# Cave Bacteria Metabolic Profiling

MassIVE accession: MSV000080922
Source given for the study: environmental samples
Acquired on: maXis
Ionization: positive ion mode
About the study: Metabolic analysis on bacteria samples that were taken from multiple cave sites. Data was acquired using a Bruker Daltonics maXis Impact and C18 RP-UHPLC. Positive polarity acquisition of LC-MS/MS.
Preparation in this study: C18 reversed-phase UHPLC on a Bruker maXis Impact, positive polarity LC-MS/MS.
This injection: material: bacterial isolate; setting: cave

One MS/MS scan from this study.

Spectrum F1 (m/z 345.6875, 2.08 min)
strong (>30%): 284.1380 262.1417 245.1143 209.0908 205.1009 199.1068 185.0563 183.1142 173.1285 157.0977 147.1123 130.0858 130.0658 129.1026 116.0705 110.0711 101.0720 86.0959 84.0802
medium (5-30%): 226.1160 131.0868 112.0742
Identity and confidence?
By mass alone: 116.0705 C5H10NO2+, 101.0720 C4H9N2O+, 86.0959 C5H12N+, 84.0802 C5H10N+. Commonly read as 86.0959 (leucine or isoleucine immonium), 84.0802 (lysine or pipecolate immonium), though other structures fit.
